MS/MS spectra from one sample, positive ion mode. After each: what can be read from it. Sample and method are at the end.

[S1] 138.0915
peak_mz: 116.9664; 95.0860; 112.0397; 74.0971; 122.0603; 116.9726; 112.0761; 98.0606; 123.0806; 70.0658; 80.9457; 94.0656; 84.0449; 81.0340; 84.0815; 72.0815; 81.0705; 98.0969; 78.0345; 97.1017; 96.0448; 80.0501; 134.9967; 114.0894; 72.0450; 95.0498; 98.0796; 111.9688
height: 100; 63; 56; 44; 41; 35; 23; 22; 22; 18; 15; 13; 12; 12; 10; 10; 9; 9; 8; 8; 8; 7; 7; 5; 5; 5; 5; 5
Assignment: Mass differences fit HNCO to 95.0860. Fragments: 122.0603 C7H8NO+, 112.0761 C6H10NO+, 98.0606 C5H8NO+, 95.0860 C7H11+. Ion formula C8H12NO+; adduct and structure open. Eluted at 3.7 min.

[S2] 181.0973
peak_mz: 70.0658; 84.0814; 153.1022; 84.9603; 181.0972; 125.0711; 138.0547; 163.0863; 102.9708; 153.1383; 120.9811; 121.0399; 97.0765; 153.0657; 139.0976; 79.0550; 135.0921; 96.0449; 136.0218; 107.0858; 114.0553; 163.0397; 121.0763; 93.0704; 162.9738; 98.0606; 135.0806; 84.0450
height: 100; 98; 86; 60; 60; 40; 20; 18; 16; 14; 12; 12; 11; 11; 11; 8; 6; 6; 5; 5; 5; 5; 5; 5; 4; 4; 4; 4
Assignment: Mass differences fit H2O to 163.0863, CO to 153.1022, C2H4 to 153.0657. Ion formula C9H13N2O2+; adduct and structure open. A better scan would help confirm this. Eluted at 3.7 min.

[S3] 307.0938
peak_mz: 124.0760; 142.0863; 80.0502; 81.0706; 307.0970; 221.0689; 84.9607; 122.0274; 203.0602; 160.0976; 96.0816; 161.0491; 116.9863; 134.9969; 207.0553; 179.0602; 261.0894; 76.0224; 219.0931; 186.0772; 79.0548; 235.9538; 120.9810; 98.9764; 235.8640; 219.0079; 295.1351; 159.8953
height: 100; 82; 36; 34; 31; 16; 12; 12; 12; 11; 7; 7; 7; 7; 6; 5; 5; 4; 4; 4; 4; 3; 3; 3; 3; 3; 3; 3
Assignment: By mass alone: 142.0863 C7H12NO2+, 124.0760 C7H10NO+. Formula: undetermined. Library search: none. Eluted at 3.9 min.

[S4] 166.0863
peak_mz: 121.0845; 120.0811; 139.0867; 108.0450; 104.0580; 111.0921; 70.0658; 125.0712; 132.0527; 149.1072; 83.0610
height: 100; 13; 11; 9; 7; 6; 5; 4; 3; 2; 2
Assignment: Mass differences fit CH2O2 to 120.0811. Fragment formulas: 120.0811 C8H10N+, 108.0450 C6H6NO+, 70.0658 C4H8N+. Ion C9H12NO2+, likely [M+H]+ of C9H11NO2; structure open. Much of the strong signal is not assigned to this ion. Eluted at 3.9 min.

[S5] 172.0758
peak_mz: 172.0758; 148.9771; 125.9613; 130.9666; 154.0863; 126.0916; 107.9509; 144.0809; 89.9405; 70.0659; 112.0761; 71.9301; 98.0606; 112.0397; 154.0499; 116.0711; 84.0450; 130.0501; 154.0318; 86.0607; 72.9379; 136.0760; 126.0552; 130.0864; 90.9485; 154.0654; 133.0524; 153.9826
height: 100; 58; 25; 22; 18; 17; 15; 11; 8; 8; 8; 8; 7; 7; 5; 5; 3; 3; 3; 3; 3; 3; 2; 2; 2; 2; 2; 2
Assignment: Mass differences fit CO to 144.0809. Best ion formula, uncertain: C11H10NO+. This ion alone may not settle the call. Much of the strong signal is not assigned to this ion. Eluted at 4.0 min.

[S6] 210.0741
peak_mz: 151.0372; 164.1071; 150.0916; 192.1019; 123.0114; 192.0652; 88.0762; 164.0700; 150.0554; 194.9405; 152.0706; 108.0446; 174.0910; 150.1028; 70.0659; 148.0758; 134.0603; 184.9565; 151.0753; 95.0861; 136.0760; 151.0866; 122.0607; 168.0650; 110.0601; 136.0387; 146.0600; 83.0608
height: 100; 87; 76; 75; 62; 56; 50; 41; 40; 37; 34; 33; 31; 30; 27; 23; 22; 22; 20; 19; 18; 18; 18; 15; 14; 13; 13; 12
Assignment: Mass differences fit C2H2O to 168.0650, CH2O2 to 164.0700. By mass alone: 152.0706 C8H10NO2+, 110.0601 C6H8NO+, 88.0762 C4H10NO+. Formula: undetermined. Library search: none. Eluted at 4.1 min.

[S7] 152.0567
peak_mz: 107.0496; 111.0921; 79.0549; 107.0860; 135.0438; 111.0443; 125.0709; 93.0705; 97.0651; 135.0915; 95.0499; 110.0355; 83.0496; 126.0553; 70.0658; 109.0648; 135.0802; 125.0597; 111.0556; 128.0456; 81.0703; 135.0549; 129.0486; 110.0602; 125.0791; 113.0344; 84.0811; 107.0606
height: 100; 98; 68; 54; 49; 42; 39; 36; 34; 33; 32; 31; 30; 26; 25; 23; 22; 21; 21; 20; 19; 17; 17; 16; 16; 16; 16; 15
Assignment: Best ion formula, uncertain: C5H6N5O+. Much of the strong signal is not assigned to this ion. Eluted at 4.4 min.

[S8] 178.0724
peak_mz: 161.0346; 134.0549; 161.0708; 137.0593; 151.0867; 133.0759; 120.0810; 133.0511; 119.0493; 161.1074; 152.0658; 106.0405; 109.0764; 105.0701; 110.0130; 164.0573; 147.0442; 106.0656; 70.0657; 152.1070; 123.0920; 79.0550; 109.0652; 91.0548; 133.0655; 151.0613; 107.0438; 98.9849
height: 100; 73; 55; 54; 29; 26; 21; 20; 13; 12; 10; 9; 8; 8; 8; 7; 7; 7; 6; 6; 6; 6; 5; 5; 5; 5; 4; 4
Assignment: Mass differences fit CH3NO to 133.0511. Ion formula C7H8N5O+; adduct and structure open. A better scan would help confirm this. Eluted at 4.6 min.

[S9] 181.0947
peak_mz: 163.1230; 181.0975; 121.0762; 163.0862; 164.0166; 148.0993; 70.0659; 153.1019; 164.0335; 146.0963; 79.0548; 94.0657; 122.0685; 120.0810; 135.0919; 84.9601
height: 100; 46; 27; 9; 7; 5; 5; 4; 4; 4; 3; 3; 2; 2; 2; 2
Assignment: Ion formula C7H14N2NaO2+; adduct and structure open. This ion alone may not settle the call. Eluted at 4.8 min.

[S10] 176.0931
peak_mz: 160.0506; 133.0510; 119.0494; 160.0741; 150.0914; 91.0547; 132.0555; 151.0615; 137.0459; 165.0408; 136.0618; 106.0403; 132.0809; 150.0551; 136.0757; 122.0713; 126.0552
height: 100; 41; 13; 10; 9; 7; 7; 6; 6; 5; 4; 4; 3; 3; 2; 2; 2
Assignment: Best ion formula, uncertain: C8H10N5+. The call may need more than this one scan. Much of the strong signal is not assigned to this ion. Eluted at 4.8 min.

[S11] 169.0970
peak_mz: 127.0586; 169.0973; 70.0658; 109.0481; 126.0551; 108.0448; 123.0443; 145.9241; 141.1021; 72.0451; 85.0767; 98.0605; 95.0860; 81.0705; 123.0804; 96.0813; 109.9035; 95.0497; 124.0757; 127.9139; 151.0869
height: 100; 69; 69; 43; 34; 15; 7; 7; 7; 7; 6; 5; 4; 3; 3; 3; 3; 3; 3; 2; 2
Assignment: Assigned ions: 126.0551 C6H8NO2+, 123.0443 C7H7O2+, 108.0448 C6H6NO+, 70.0658 C4H8N+. Ion formula C8H13N2O2+; adduct and structure open. Eluted at 4.9 min.

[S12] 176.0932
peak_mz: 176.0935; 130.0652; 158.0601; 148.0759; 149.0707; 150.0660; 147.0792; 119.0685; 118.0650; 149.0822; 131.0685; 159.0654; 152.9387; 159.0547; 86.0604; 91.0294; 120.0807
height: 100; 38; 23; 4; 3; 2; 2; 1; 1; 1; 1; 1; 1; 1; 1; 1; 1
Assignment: By mass alone: 130.0652 C9H8N+. Possible markers: 130.0652 (indole methylene). Formula: undetermined. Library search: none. Eluted at 5.2 min.

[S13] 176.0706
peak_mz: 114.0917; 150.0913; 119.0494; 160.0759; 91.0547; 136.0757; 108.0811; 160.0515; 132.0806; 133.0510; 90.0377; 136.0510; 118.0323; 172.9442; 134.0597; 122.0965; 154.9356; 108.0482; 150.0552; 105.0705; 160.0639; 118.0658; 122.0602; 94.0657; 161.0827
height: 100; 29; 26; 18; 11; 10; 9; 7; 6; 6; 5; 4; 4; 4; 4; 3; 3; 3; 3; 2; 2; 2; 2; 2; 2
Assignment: Ion formula C10H10NO2+; adduct and structure open. A better scan would help confirm this. Much of the strong signal is not assigned to this ion. Eluted at 5.7 min.

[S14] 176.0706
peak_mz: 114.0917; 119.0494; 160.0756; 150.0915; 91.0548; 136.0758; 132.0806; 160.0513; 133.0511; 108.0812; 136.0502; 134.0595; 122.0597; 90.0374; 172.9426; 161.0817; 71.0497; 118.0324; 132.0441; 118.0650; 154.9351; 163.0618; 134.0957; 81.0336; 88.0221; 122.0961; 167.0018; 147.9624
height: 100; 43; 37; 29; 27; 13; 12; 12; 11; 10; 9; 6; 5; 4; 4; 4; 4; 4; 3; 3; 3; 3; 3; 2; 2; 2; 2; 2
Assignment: Mass differences fit CO2 to 132.0806. Ion formula C10H10NO2+; adduct and structure open. A better scan would help confirm this. Eluted at 5.8 min.

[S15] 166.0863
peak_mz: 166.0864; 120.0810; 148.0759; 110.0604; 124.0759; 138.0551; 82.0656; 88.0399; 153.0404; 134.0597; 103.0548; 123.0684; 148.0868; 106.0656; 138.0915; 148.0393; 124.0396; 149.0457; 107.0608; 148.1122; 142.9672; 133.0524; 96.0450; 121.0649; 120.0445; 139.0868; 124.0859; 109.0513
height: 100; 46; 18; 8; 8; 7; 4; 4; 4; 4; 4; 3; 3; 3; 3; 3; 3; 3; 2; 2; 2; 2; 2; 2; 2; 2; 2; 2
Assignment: Mass differences fit H2O to 148.0759, C2H4 to 138.0551, C2H2O to 124.0759, CH2O2 to 120.0810. Ion C9H12NO2+, likely [M+H]+ of C9H11NO2; structure open. A better scan would help confirm this. Eluted at 5.8 min.
Structure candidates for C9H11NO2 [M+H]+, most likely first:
Phenylalanine, NC(Cc1ccccc1)C(=O)O (40%)
not listed (60%)

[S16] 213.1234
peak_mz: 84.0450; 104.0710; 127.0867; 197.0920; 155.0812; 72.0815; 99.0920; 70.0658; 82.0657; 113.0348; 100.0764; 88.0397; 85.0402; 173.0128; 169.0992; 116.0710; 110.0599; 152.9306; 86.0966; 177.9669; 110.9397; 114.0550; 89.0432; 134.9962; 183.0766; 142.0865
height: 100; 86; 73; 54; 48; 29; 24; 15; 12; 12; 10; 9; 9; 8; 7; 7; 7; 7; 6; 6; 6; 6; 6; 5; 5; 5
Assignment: Ion C10H17N2O3+, likely [M+H]+ of C10H16N2O3; structure open. Class: Carboxylic acids and derivatives. A better scan would help confirm this. Eluted at 6.1 min.
Structure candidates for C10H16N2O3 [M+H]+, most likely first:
CC(C)C1NC(=O)C2C(O)CCN2C1=O (16%)
staphyloamide B, CC(C)C1NC(=O)C2(O)CCCN2C1=O (10%)
CC(C)C1NC(=O)C2CC(O)CN2C1=O (9%)
not listed (65%)

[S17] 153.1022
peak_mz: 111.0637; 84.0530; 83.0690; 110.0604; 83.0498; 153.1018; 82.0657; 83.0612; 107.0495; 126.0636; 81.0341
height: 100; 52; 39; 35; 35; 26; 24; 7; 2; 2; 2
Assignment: Ion formula C8H13N2O+; adduct and structure open. A better scan would help confirm this. Much of the strong signal is not assigned to this ion. Eluted at 6.5 min.

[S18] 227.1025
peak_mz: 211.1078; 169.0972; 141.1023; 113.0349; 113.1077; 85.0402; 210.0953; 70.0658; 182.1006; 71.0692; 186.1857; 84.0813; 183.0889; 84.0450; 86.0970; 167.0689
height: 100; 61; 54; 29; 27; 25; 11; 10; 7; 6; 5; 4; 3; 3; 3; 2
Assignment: Mass differences fit C3H2O3 to 141.1023. Fragments: 169.0972 C8H13N2O2+, 141.1023 C7H13N2O+, 113.0349 C4H5N2O2+. Ion C10H15N2O4+, likely [M+H]+ of C10H14N2O4; structure open. Class: Carboxylic acids and derivatives. Eluted at 7.1 min.

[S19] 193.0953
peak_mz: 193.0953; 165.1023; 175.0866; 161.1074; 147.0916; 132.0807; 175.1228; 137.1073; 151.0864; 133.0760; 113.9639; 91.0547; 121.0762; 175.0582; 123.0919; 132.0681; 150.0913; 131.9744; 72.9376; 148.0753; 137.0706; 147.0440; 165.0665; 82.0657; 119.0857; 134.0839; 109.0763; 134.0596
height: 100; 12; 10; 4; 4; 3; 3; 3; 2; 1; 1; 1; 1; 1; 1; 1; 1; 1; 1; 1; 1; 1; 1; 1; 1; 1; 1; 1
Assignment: By mass alone: 165.1023 C9H13N2O+, 161.1074 C10H13N2+, 147.0916 C9H11N2+. Formula: undetermined. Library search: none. Eluted at 7.2 min.

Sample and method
Species: Streptomyces scabies
Acquired on: Q Exactive
Study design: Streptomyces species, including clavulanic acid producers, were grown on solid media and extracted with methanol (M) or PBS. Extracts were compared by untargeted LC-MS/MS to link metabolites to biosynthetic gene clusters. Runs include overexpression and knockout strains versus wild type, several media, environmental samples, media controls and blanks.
Run details: medium: YMS; genotype: knockout; extract: methanol
Dataset: Comparative genomics metabolomics analysis of Streptomyces species
Keywords: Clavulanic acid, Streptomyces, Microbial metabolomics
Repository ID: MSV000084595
